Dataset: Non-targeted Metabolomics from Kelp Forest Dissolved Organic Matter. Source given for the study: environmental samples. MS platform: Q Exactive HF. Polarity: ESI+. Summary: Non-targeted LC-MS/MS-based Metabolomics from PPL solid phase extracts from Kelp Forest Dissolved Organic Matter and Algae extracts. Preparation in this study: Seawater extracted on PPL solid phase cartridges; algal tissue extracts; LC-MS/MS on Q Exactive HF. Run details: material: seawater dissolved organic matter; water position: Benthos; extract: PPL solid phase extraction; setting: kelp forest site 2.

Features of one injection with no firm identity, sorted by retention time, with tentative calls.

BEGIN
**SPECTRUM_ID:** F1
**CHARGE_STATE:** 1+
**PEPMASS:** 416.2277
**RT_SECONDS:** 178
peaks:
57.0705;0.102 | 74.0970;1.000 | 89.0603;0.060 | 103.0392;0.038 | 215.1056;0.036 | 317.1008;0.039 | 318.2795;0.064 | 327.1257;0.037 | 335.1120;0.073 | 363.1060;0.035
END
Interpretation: Low-mass fragments fit 89.0603 C4H9O2+, 74.0970 C4H12N+. Ranked ion formulas (unconfirmed): C20H34NO8+ 0.22.

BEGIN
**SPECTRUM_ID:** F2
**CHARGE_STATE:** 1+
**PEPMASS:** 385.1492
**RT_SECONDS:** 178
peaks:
74.0970;1.000 | 75.1004;0.149 | 163.0757;0.138 <C10H11O2+> | 173.0963;0.159 <C12H13O+> | 187.1115;0.131 <C13H15O+> | 189.0912;0.127 <C12H13O2+> | 215.1074;0.138 <C14H15O2+> | 217.8673;0.227 | 257.1165;0.145 | 303.1237;0.128 <C17H19O5+ (loss of CH6O4)>
END
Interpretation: Tentative composition C18H25O9+. This ion alone may not settle the call.

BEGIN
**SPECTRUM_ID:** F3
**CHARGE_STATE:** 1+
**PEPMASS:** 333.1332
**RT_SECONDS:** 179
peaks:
74.0970;0.772 | 171.1168;0.811 <C13H15+> | 197.0962;0.650 <C14H13O+> | 199.1118;0.734 <C14H15O+> | 213.0906;1.000 | 227.1062;0.916 | 241.1215;0.907 | 269.1181;0.698 <C17H17O3+ (loss of CH2O2 + H2O)> | 287.1297;0.943 | 315.1276;0.843
END
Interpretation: C18H21O6+; most likely C18H20O6 as [M+H]+. No structure assigned.

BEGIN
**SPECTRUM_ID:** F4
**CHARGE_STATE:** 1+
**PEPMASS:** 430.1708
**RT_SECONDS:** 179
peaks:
56.0667;0.026 | 57.0706;0.108 <C4H9+> | 74.0970;1.000 | 109.0651;0.035 | 303.1238;0.040 | 313.1093;0.029 | 331.1175;0.038 | 349.1296;0.060 <C18H21O7+ (loss of CH7NO3)> | 359.1133;0.029 | 412.1488;0.035
END
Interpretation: Tentative composition C19H28NO10+.

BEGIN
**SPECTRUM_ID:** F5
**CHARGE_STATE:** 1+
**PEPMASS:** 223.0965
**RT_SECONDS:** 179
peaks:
107.0861;0.545 <C8H11+> | 121.0650;0.351 <C8H9O+> | 131.0858;0.372 <C10H11+ (loss of C2H4O4)> | 135.0805;0.628 <C9H11O+ (loss of C3H4O3)> | 149.0961;0.670 <C10H13O+ (loss of C2H2O3)> | 159.0806;0.359 <C11H11O+ (loss of CH2O2 + H2O)> | 163.0744;0.564 | 177.0905;1.000 | 205.0861;0.346 <C12H13O3+ (loss of H2O)> | 223.0961;0.491 <C12H15O4+ precursor>
END
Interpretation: Composition C12H15O4+; not identified further.

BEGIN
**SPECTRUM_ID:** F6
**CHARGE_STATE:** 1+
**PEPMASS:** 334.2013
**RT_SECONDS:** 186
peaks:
74.0971;0.111 <C4H12N+> | 107.0857;0.018 <C8H11+> | 124.1122;0.053 <C8H14N+> | 270.1154;0.027 | 288.1253;0.034 | 290.2126;0.021 <C18H28NO2+ (loss of CO2)> | 316.0829;0.016 | 316.1247;0.055 | 316.1909;0.300 <C19H26NO3+ (loss of H2O)> | 334.2014;1.000 <C19H28NO4+ precursor>
END
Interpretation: C19H28NO4+; most likely C19H27NO4 as [M+H]+. No structure assigned.

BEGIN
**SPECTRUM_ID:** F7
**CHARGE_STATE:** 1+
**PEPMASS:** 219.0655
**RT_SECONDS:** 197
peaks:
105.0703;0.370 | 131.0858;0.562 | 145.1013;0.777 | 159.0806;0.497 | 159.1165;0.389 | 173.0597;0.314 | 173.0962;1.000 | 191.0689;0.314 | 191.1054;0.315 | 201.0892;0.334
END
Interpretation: Tentative composition C12H11O4+.

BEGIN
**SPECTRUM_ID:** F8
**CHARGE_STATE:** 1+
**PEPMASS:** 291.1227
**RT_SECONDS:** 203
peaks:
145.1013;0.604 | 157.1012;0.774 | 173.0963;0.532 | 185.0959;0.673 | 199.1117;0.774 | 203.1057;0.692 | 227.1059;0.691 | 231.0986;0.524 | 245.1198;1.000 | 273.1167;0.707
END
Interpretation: Low-mass fragments fit 157.1012 C12H13+, 145.1013 C11H13+.

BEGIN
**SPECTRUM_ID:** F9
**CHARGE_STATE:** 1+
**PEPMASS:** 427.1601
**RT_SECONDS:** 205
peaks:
74.0971;1.000 | 75.1004;0.132 | 111.0443;0.129 <C6H7O2+> | 125.0598;0.159 <C7H9O2+> | 135.0804;0.151 <C9H11O+> | 137.0593;0.138 <C8H9O2+> | 151.0754;0.135 <C9H11O2+> | 175.0759;0.140 <C11H11O2+> | 219.0968;0.289 | 257.1155;0.136
END
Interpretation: Tentative composition C20H27O10+.

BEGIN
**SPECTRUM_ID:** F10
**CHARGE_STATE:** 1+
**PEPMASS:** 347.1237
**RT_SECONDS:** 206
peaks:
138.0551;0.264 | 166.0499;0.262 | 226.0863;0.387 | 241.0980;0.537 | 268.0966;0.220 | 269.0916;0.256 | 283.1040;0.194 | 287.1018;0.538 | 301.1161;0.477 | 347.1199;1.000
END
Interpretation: Low-mass fragments fit 166.0499 C8H8NO3+, 138.0551 C7H8NO2+.

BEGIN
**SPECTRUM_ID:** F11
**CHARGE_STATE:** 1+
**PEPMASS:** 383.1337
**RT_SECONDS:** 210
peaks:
74.0970;1.000 | 95.0495;0.258 <C6H7O+> | 109.0650;0.260 <C7H9O+> | 173.0958;0.271 <C12H13O+> | 203.1077;0.285 <C13H15O2+> | 231.1012;0.294 <C14H15O3+> | 273.1119;0.334 <C16H17O4+> | 301.1071;0.290 <C17H17O5+ (loss of CH6O4)> | 319.1177;0.316 <C17H19O6+ (loss of CH2O2 + H2O)> | 365.1188;0.317
END
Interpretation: C18H23O9+; most likely C18H22O9 as [M+H]+. No structure assigned.

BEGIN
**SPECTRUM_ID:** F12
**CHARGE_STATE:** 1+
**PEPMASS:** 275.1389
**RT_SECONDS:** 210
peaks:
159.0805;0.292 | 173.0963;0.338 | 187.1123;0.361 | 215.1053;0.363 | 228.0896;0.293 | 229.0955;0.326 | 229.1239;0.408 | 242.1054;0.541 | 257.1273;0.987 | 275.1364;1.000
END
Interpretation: Low-mass fragments fit 159.0805 C11H11O+.

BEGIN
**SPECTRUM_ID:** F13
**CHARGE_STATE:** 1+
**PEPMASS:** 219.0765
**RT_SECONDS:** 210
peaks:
119.0856;0.055 <C9H11+ (loss of C2N2O3)> | 131.0857;0.082 <C10H11+ (loss of CN2O3)> | 145.1012;0.129 | 147.0553;0.709 <C8H7N2O+ (loss of C3H4O2)> | 159.0804;0.086 | 159.1170;0.072 | 173.0960;0.156 | 191.1047;0.058 | 201.0896;0.059 | 219.0776;1.000 <C11H11N2O3+ precursor>
END
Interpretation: [M+H]+ of C11H10N2O3; a weak lead is O=C(O)CCn1cnc2ccccc2c1=O or something close to it.
Candidates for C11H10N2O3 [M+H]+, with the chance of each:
14% O=C(O)CCn1cnc2ccccc2c1=O
3% 2-(4-oxoquinazolin-3(4H)-yl)propanoic acid, CC(C(=O)O)n1cnc2ccccc2c1=O
83% other

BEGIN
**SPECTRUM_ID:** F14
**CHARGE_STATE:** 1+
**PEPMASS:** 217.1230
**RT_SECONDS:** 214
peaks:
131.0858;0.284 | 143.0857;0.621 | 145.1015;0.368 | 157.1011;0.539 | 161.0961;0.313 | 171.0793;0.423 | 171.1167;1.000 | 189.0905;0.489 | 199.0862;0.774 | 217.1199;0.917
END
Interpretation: Precursor loses CH2O2 to 171.1167, C2H4O2 to 157.1011. Low-mass fragments fit 161.0961 C11H13O+, 145.1015 C11H13+, 143.0857 C11H11+, 131.0858 C10H11+.

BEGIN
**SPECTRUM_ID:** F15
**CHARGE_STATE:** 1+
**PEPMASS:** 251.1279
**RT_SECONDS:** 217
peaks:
57.0342;0.089 <C3H5O+> | 59.0498;1.000 <C3H7O+> | 105.0703;0.077 <C8H9+> | 117.0912;0.117 <C6H13O2+> | 145.1014;0.075 <C11H13+> | 177.0910;0.078 <C11H13O2+ (loss of C3H6O2)> | 191.1062;0.087 <C12H15O2+ (loss of C2H4O2)> | 205.0841;0.098 | 205.1217;0.115 | 233.0918;0.146
END
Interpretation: C14H19O4+; most likely C14H18O4 as [M+H]+. No structure assigned.

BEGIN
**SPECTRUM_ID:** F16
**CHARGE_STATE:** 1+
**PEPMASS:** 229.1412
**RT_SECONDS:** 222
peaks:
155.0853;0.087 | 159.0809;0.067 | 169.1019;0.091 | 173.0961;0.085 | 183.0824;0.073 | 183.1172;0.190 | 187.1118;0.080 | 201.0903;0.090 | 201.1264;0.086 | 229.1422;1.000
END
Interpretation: Composition C10H22NaO4+; not identified further. This ion alone may not settle the call.

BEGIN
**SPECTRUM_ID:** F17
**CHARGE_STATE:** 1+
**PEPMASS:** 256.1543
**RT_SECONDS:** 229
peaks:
107.0859;0.192 <C8H11+> | 136.0757;0.242 <C8H10NO+> | 164.1069;0.310 <C10H14NO+ (loss of C3H8O3)> | 166.1225;0.217 <C10H16NO+ (loss of C3H6O3)> | 178.1223;0.248 <C11H16NO+ (loss of C2H6O3)> | 182.0810;0.208 <C9H12NO3+ (loss of C4H10O)> | 206.1177;0.606 <C12H16NO2+ (loss of CH6O2)> | 224.1273;0.188 | 238.1439;1.000 <C13H20NO3+ (loss of H2O)> | 256.1549;0.829 <C13H22NO4+ precursor>
END
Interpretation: C13H22NO4+; most likely C13H21NO4 as [M+H]+. No structure assigned.

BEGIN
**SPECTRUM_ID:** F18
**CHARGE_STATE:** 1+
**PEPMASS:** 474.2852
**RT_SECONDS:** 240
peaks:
57.0704;0.033 | 74.0970;0.445 <C4H12N+> | 87.0445;0.047 <C4H7O2+> | 110.0968;0.027 | 163.0747;0.024 | 178.1589;0.047 <C12H20N+> | 232.1694;0.038 | 250.1801;0.155 <C15H24NO2+> | 456.2745;1.000 <C27H38NO5+ (loss of H2O)>
END
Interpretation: Tentative composition C27H40NO6+.

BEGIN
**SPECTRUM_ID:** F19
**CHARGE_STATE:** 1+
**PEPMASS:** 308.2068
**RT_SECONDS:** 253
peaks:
74.0971;1.000 <C4H12N+> | 84.0451;0.265 <C4H6NO+> | 88.0399;0.806 <C3H6NO2+> | 95.0860;0.249 <C7H11+> | 130.0501;0.707 <C5H8NO3+> | 145.1012;0.219 <C11H13+> | 157.1015;0.162 <C12H13+> | 220.1327;0.170 | 248.1297;0.187 | 262.1450;0.290
END
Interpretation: Tentative composition C14H30NO6+. A better scan would help confirm this.

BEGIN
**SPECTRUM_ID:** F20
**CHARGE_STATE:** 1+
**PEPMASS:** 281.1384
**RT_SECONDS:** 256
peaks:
119.0862;0.288 <C9H11+> | 161.0961;0.346 <C11H13O+> | 175.1120;0.310 <C12H15O+> | 203.1060;0.295 | 217.1222;0.459 <C14H17O2+ (loss of CH2O2 + H2O)> | 235.1315;0.300 | 263.1288;0.329 <C15H19O4+ (loss of H2O)> | 263.1645;1.000 | 266.0236;0.379 | 281.1407;0.342 <C15H21O5+ precursor>
END
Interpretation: C15H21O5+; most likely C15H20O5 as [M+H]+. No structure assigned.

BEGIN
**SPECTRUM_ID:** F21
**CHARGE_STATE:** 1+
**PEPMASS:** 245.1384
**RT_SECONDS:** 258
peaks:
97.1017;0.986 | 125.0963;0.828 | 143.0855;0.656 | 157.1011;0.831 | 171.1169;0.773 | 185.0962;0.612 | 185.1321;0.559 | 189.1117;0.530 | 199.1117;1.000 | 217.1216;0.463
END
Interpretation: Composition C12H21O5+; not identified further. A better scan would help confirm this.

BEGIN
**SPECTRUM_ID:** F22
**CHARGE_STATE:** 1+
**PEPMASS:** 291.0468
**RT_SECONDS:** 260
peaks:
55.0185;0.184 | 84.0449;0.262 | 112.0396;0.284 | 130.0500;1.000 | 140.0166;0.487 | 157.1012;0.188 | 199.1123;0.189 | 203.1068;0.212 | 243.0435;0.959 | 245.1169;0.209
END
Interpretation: Precursor loses CH4S to 243.0435. Low-mass fragments fit 130.0500 C5H8NO3+, 84.0449 C4H6NO+. Ranked ion formulas (unconfirmed): C10H15N2O4S2+ 0.20.

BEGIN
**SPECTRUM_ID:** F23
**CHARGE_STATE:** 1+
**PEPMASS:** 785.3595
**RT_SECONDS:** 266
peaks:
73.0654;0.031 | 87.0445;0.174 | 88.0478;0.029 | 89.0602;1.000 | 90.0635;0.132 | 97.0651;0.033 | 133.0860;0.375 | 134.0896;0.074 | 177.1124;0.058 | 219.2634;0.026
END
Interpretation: Low-mass fragments fit 133.0860 C6H13O3+, 89.0602 C4H9O2+, 87.0445 C4H7O2+.

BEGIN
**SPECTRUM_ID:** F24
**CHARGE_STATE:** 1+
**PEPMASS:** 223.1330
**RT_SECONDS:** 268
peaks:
85.0289;0.392 <C4H5O2+> | 93.0703;0.131 <C7H9+> | 107.0858;0.150 <C8H11+> | 121.1014;0.169 <C9H13+> | 149.0960;0.112 <C10H13O+ (loss of C3H6O2)> | 163.0757;0.101 <C10H11O2+ (loss of C3H8O)> | 163.1117;0.158 <C11H15O+ (loss of C2H4O2)> | 177.0909;0.158 <C11H13O2+ (loss of C2H6O)> | 205.1216;0.123 | 223.1325;1.000 <C13H19O3+ precursor>
END
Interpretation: C13H19O3+; most likely C13H18O3 as [M+H]+. No structure assigned.

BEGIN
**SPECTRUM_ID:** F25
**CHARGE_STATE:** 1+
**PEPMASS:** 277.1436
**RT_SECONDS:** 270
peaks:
145.1012;0.408 <C11H13+> | 157.1011;0.558 <C12H13+> | 171.1166;0.463 <C13H15+> | 185.0965;0.388 <C13H13O+ (loss of C3H8O3)> | 189.0905;0.422 | 203.1064;0.489 <C13H15O2+ (loss of C3H6O2)> | 217.1216;0.587 | 231.1011;0.570 | 231.1379;0.562 <C15H19O2+ (loss of CH2O2)> | 277.1443;1.000 <C16H21O4+ precursor>
END
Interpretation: Composition C16H21O4+; not identified further.

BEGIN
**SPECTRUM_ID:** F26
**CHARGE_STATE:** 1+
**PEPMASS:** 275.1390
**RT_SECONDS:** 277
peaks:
108.0813;0.331 <C7H10N+> | 110.0605;0.516 <C6H8NO+> | 136.0759;1.000 <C8H10NO+> | 152.0708;0.525 <C8H10NO2+> | 159.1170;0.268 <C12H15+> | 173.0964;0.195 <C12H13O+> | 187.1121;0.387 <C13H15O+ (loss of C2H4N2O2)> | 215.1065;0.235 <C14H15O2+ (loss of CH4N2O)> | 229.1217;0.370 | 275.1384;0.947 <C15H19N2O3+ precursor>
END
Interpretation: C15H19N2O3+; most likely C15H18N2O3 as [M+H]+. No structure assigned.

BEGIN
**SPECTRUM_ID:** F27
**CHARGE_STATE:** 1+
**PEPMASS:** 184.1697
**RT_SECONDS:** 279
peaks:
57.0706;0.147 <C4H9+> | 58.0657;0.030 <C3H8N+> | 95.0860;0.035 <C7H11+ (loss of C4H11NO)> | 109.1012;0.027 <C8H13+ (loss of C3H9NO)> | 110.0600;0.032 | 116.9725;0.026 | 124.0755;0.049 | 127.1119;0.280 <C8H15O+ (loss of C3H7N)> | 128.1435;0.058 <C8H18N+ (loss of C3H4O)> | 184.1697;1.000 <C11H22NO+ precursor>
END
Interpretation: [M+H]+ of C11H21NO; best candidate, uncertain: N-cyclopropyloctanamide, CCCCCCCC(=O)NC1CC1.
Candidates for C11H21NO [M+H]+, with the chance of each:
65% N-cyclopropyloctanamide, CCCCCCCC(=O)NC1CC1
35% other

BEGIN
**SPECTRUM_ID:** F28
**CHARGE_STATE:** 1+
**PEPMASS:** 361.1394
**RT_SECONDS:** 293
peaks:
173.0967;0.261 <C12H13O+> | 241.1224;0.256 <C16H17O2+> | 255.1101;0.398 <C12H17NO5+•> | 269.1535;0.298 | 273.1230;1.000 | 283.1045;0.414 | 297.1480;0.387 | 301.1136;0.445 | 315.1636;0.329 | 343.1598;0.284
END
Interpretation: C18H21N2O6+; most likely C18H20N2O6 as [M+H]+. No structure assigned. A better scan would help confirm this.
Candidates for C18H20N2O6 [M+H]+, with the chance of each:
8% CC1=C(CCC(=O)O)C(=Cc2[nH]c(C=O)c(C)c2CCC(=O)O)NC1=O (in silico)
3% Cc1c(-c2[nH]c(C=O)c(CCC(=O)O)c2C)[nH]c(C=O)c1CCC(=O)O (in silico)
3% Cc1c(C=O)[nH]c(-c2[nH]c(C=O)c(C)c2CCC(=O)O)c1CCC(=O)O (in silico)
86% other

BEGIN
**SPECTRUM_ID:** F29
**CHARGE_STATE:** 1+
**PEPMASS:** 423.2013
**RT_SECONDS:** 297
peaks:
74.0970;0.427 | 87.0447;0.138 <C4H7O2+> | 89.0603;1.000 <C4H9O2+> | 102.0679;0.160 | 107.0858;0.176 <C8H11+> | 109.0648;0.178 <C7H9O+> | 133.0862;0.346 <C6H13O3+> | 161.0960;0.130 <C11H13O+> | 229.1224;0.131 <C15H17O2+> | 313.1430;0.133
END
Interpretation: Tentative composition C22H31O8+.

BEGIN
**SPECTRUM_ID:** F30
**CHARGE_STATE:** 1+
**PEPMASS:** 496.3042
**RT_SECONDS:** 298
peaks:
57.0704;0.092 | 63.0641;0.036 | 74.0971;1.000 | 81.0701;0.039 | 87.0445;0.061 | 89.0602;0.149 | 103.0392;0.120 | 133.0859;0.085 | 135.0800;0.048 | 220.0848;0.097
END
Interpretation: Low-mass fragments fit 133.0859 C6H13O3+, 103.0392 C4H7O3+, 89.0602 C4H9O2+, 87.0445 C4H7O2+, 74.0971 C4H12N+, 57.0704 C4H9+.
